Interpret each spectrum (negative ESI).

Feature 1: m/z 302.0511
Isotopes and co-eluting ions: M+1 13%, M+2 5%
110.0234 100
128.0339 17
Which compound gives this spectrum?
Ion formula C11H12NO9-; adduct and structure open. This ion alone may not settle the call. Elutes at 746 s. Collision energy 35.

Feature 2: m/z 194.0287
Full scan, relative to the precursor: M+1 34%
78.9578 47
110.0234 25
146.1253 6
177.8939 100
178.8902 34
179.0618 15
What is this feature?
Likely inorganic or metal-containing ion. Elutes at 746 s. Collision energy 35.

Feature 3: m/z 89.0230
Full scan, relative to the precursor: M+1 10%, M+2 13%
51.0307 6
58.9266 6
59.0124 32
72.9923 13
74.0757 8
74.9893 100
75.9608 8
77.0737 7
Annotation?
Neutral losses: CH2O to 59.0124. Low-mass fragments fit 72.9923 C2HO3-. No confident formula. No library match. Elutes at 743 s. Collision energy 35.

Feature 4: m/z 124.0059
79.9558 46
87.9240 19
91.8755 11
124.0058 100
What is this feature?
Likely inorganic or metal-containing ion. This scan alone may not settle the call. The spectrum may be mixed. Elutes at 657 s. Collision energy 35.

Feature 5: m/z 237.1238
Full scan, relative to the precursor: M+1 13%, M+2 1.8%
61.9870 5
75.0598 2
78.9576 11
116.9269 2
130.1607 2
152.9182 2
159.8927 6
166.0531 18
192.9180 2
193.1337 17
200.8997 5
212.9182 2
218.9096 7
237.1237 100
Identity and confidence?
Neutral losses: CO2 to 193.1337. No confident formula. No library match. Elutes at 699 s. Collision energy 35.

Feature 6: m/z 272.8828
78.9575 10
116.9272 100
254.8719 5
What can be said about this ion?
Likely inorganic or metal-containing ion. Elutes at 710 s. Collision energy 35.

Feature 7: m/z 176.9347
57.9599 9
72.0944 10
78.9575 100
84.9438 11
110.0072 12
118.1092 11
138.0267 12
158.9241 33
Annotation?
Neutral losses: H2O to 158.9241, H3PO4 to 78.9575. No confident formula. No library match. The spectrum may be mixed. Elutes at 730 s. Collision energy 35.

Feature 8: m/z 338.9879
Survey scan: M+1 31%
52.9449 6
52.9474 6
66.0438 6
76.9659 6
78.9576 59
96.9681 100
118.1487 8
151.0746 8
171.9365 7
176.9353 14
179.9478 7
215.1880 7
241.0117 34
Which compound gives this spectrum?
Neutral losses: H3PO4 to 241.0117, C6H10O5 to 176.9353. No confident formula. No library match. Elutes at 674 s. Collision energy 35.

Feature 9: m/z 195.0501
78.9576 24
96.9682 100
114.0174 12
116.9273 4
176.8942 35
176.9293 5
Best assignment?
Ion formula probably C6H11O7-. Much of the strong signal is not assigned to this ion. The spectrum may be mixed. Elutes at 685 s. Collision energy 35.

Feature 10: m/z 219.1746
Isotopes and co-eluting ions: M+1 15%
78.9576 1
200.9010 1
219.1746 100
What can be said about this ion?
Ion formula probably C15H23O-. This scan alone may not settle the call. Elutes at 685 s. Collision energy 35.

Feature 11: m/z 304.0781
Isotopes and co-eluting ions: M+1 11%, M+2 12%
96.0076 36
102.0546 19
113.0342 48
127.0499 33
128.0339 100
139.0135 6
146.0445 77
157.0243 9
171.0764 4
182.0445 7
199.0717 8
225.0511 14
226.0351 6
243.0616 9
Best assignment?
Likely formula C10H15N3O8 ([M-H]-, ion C10H14N3O8-). Elutes at 664 s. Collision energy 35.

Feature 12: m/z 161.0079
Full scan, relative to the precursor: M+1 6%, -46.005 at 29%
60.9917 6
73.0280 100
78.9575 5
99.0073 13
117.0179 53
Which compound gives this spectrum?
Ion formula C5H5O6-; adduct and structure open. This scan alone may not settle the call. Elutes at 675 s. Collision energy 35.

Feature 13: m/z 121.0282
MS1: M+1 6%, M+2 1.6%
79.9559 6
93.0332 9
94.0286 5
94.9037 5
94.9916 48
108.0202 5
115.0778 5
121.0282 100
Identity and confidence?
Neutral losses: CO to 93.0332. Low-mass fragments fit 108.0202 C4H2N3O-. No confident formula. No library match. Elutes at 713 s. Collision energy 35.

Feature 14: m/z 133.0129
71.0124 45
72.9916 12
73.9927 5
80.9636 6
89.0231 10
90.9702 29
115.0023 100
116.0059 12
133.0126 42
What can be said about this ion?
Neutral losses: H2O to 115.0023. No confident formula. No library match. The spectrum may be mixed. Elutes at 678 s. Collision energy 35.

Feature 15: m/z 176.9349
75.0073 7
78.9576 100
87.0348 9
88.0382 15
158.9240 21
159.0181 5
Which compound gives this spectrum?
Likely inorganic or metal-containing ion. The spectrum may be mixed. Elutes at 657 s. Collision energy 35.

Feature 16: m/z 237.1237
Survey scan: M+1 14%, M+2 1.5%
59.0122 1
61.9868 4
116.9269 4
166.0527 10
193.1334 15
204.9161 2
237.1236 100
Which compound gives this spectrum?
Ion formula probably C12H17N2O3-. This scan alone may not settle the call. Elutes at 723 s. Collision energy 35.

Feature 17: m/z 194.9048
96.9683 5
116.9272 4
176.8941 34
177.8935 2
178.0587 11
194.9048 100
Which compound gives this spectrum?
Likely inorganic or metal-containing ion. Elutes at 746 s. Collision energy 35.

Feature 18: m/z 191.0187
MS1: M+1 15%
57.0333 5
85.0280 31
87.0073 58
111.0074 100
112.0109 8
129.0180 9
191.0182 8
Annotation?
Ion formula C6H7O7-; adduct and structure open. This scan alone may not settle the call. Elutes at 713 s. Collision energy 35.

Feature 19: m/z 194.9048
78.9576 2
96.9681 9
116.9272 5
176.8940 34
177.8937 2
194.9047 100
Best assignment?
Likely inorganic or metal-containing ion. Elutes at 720 s. Collision energy 35.

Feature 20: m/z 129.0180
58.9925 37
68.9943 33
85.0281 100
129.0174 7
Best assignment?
Ion formula probably C5H5O4-. The spectrum may be mixed. Elutes at 689 s. Collision energy 35.

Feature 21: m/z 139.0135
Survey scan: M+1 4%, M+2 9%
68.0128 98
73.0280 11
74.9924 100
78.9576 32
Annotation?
Likely inorganic or metal-containing ion. This scan alone may not settle the call. Elutes at 661 s. Collision energy 35.

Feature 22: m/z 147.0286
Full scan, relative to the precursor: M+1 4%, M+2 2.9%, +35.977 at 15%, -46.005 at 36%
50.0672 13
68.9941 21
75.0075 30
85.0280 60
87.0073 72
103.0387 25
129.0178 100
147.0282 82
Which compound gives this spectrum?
Neutral losses: H2O to 129.0178, CO2 to 103.0387, C2H4O2 to 87.0073. No confident formula. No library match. Elutes at 681 s. Collision energy 35.

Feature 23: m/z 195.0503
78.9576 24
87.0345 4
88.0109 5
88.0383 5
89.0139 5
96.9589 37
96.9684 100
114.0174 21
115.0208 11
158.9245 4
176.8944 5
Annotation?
Ion formula probably C6H11O7-. Much of the strong signal is not assigned to this ion. The spectrum may be mixed. Elutes at 654 s. Collision energy 35.

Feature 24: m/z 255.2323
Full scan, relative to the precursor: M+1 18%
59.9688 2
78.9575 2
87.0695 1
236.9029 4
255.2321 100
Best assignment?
Ion formula C16H31O2-; adduct and structure open. Elutes at 743 s. Collision energy 35.

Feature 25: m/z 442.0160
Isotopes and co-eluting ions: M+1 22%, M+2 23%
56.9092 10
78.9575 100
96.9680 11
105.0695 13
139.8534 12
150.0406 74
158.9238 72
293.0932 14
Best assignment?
[M-H]- of C10H15N5O11P2, probably Guanosine diphosphate, Nc1nc(=O)c2ncn(C3OC(COP(=O)(O)OP(=O)(O)O)C(O)C3O)c2[nH]1. Much of the strong signal is not assigned to this ion. Elutes at 657 s. Collision energy 35.

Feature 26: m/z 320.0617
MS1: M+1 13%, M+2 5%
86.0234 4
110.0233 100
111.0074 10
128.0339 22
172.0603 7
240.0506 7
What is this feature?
Ion formula probably C11H14NO10-. This ion alone may not settle the call. Elutes at 740 s. Collision energy 35.

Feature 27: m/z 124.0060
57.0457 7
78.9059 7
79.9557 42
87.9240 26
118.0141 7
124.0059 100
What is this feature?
Likely inorganic or metal-containing ion. Elutes at 681 s. Collision energy 35.

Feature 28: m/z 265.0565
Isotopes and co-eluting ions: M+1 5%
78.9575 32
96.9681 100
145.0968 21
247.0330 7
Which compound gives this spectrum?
Likely inorganic or metal-containing ion. Elutes at 724 s. Collision energy 35.

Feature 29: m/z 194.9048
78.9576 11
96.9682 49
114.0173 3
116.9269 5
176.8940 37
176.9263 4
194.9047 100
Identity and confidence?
Likely inorganic or metal-containing ion. Elutes at 695 s. Collision energy 35.

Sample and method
Organism: Mus musculus
Mass spectrometer: Thermo Q Exactive Orbitrap
Sample metadata: genotype: wild type dam; time: embryonic day 10; health: normal pregnancy (euglycemic); material: fetal brain; treatment: 13C-glucose infusion of dam for 3 hours; chromatography: HILIC; SeQuant ZIC-HILIC (150 x 2.1mm,5um)
Study: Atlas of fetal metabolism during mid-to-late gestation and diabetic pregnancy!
